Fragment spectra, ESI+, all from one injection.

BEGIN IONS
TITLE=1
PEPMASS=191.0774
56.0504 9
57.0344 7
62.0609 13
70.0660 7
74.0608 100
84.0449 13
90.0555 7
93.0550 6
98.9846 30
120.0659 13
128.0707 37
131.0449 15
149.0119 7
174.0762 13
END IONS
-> Best ion formula, uncertain: C5H11N4O4+. The call may need more than this one scan. Eluted at 1.9 min.
Ranked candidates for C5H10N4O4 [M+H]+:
  0.08 2,3-bis(carbamoylamino)propanoic acid, NC(=O)NCC(NC(N)=O)C(=O)O (in silico)
  0.06 NC(=O)NC(=O)NCC(N)C(=O)O (in silico)
  0.86 not listed
Assigned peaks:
  131.0449: C4H7N2O3+
  120.0659: C4H10NO3+
  93.0550: C3H9O3+
  90.0555: C3H8NO2+
  84.0449: C4H6NO+
  74.0608: C3H8NO+
  70.0660: C4H8N+
  62.0609: C2H8NO+
  57.0344: C3H5O+
  56.0504: C3H6N+

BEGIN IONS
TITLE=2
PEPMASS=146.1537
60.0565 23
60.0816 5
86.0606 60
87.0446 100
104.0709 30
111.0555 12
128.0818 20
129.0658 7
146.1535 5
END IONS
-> Best ion formula, uncertain: C8H20NO+. Eluted at 2.0 min.

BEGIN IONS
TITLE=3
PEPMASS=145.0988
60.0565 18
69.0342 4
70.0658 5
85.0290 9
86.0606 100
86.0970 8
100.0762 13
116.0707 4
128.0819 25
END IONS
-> Small ions: 100.0762 C5H10NO+, 86.0970 C5H12N+, 86.0606 C4H8NO+, 85.0290 C4H5O2+. Eluted at 1.9 min.

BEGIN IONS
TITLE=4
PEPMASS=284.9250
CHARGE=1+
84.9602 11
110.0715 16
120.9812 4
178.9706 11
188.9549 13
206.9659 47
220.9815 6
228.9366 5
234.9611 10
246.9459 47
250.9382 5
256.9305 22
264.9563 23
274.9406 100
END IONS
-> Reads as inorganic or metal-containing ion. Eluted at 1.6 min.

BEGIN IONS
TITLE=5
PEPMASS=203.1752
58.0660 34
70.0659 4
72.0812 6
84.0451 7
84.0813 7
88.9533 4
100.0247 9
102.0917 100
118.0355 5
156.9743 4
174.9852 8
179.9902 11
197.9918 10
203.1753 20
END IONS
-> Best ion formula, uncertain: C10H23N2O2+. Eluted at 1.7 min.
Assigned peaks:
  203.1753: precursor
  102.0917: C5H12NO+
  84.0813: C5H10N+
  84.0451: C4H6NO+
  72.0812: C4H10N+
  70.0659: C4H8N+
  58.0660: C3H8N+

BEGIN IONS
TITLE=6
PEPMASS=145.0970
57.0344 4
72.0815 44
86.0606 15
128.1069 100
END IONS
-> Ion C6H13N2O2+, likely [M+H]+ of C6H12N2O2; structure open. Much of the strong signal is not assigned to this ion. Eluted at 2.2 min.

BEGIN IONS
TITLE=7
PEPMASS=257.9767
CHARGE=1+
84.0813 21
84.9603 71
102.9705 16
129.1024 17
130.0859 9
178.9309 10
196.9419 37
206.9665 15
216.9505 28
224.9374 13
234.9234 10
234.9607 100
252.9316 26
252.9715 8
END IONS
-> Reads as inorganic or metal-containing ion. Eluted at 1.6 min.

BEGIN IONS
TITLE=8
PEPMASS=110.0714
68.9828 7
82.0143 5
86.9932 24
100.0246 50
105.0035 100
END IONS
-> Ion C5H8N3+, likely [M+H]+ of C5H7N3; structure open. Much of the strong signal is not assigned to this ion. Eluted at 1.6 min.

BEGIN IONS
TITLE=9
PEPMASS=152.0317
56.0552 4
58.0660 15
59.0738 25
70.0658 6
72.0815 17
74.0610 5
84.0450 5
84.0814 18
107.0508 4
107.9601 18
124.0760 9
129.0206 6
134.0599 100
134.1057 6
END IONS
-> Small ions: 84.0450 C4H6NO+. Eluted at 1.7 min.

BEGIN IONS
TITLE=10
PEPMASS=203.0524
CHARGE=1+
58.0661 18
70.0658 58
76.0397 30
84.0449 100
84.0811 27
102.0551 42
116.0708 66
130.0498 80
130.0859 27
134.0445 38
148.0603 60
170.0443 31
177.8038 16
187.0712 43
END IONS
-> Small ions: 130.0498 C5H8NO3+. Eluted at 1.7 min.

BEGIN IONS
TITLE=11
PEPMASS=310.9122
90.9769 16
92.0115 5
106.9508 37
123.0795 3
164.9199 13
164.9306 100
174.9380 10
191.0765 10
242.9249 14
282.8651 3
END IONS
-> Reads as inorganic or metal-containing ion. Eluted at 1.7 min.

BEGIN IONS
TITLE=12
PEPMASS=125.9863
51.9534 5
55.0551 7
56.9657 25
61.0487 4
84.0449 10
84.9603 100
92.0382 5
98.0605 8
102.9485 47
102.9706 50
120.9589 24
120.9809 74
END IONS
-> Reads as inorganic or metal-containing ion. Eluted at 3.3 min.

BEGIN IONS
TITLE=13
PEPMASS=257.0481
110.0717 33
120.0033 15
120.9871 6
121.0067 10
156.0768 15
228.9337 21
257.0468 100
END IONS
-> Not annotated. Eluted at 1.7 min.

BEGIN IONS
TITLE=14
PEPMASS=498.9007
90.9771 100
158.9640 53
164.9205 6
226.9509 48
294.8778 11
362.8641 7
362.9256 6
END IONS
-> Reads as inorganic or metal-containing ion. Eluted at 1.7 min.

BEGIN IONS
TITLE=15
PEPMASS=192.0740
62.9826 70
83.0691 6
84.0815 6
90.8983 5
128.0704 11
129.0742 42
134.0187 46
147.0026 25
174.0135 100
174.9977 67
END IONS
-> Small ions: 128.0704 C6H10NO2+, 84.0815 C5H10N+. Eluted at 1.7 min.

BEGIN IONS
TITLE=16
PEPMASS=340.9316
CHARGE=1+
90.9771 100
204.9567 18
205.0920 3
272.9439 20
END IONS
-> Reads as inorganic or metal-containing ion. Eluted at 1.7 min.

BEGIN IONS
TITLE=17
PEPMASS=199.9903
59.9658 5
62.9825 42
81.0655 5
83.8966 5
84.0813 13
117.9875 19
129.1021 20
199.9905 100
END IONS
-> Not annotated. Eluted at 1.7 min.

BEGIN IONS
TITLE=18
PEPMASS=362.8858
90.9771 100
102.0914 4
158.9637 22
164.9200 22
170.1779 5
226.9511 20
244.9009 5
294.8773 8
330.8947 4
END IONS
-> Reads as inorganic or metal-containing ion. Eluted at 1.7 min.

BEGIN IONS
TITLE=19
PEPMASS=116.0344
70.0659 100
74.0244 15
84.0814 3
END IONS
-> Best ion formula, uncertain: C4H6NO3+. Another ion of the same compound would help confirm this. Much of the strong signal is not assigned to this ion. Eluted at 1.7 min.

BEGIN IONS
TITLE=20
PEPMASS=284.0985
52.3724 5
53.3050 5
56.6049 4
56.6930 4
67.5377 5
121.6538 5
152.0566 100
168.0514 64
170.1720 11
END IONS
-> Ion C10H14N5O5+, likely [M+H]+ of C10H13N5O5; structure open. Eluted at 3.7 min.
Ranked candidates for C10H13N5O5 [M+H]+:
  0.32 Guanosine, Nc1nc2c(ncn2C2OC(CO)C(O)C2O)c(=O)[nH]1
  0.08 Crotonoside, Nc1nc(O)nc2c1ncn2C1OC(CO)C(O)C1O
  0.06 Nc1c2ncn(C3OC(CO)C(O)C3O)c2nc[n+]1[O-]
  0.54 not listed
Assigned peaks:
  168.0514: C5H6N5O2+
  152.0566: C5H6N5O+

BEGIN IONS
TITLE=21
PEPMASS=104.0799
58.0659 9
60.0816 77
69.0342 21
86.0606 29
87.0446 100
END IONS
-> Unassigned. Eluted at 1.8 min.

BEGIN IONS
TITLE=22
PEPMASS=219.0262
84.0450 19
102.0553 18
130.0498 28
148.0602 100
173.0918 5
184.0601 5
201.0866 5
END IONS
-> Small ions: 130.0498 C5H8NO3+, 102.0553 C4H8NO2+. Eluted at 1.9 min.

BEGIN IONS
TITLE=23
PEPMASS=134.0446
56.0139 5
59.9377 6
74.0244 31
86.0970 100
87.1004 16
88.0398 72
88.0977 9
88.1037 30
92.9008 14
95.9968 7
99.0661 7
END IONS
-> Composition C4H8NO4+; not identified further. Much of the strong signal is not assigned to this ion. Eluted at 3.2 min.

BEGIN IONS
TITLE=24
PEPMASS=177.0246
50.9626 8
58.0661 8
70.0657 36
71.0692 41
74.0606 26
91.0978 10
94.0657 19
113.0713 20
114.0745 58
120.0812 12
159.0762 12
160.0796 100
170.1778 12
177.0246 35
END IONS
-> Unassigned. Eluted at 1.7 min.

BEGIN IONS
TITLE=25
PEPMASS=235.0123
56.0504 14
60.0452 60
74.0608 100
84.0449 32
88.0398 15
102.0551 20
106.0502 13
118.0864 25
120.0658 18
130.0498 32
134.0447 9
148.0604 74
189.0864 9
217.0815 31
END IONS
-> Small ions: 130.0498 C5H8NO3+, 102.0551 C4H8NO2+, 88.0398 C3H6NO2+, 84.0449 C4H6NO+. Possible markers: 84.0449 (glutamate or glutamine fragment). Eluted at 1.8 min.

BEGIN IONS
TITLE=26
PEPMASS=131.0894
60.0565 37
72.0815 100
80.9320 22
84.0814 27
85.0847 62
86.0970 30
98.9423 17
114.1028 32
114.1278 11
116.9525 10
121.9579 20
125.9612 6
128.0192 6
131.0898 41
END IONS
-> [M+H]+ of C6H11NO2; best candidate, uncertain: Pipecolic acid, O=C(O)C1CCCCN1. Class: Carboxylic acids and derivatives. The selected precursor is its M+1 isotope peak. Eluted at 1.6 min.

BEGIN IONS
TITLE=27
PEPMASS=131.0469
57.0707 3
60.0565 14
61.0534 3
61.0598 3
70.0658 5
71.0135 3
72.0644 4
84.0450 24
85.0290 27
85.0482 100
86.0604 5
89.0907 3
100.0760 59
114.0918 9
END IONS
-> Small ions: 85.0290 C4H5O2+, 84.0450 C4H6NO+. Possible markers: 84.0450 (glutamate or glutamine fragment). Eluted at 1.8 min.

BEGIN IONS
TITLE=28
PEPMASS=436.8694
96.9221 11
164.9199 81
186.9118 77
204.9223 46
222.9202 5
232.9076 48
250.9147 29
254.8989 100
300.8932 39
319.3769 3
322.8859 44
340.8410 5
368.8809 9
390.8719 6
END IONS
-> Reads as inorganic or metal-containing ion. Eluted at 1.7 min.

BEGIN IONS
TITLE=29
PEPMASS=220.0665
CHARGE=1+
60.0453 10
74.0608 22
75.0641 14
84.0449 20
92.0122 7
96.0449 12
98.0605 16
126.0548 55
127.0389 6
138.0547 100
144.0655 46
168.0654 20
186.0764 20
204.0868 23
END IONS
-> Unassigned. Eluted at 1.8 min.

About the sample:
Mass spectrometer: Q Exactive
Material: sewage sludge
Method: iterative inclusion list acquisition
Data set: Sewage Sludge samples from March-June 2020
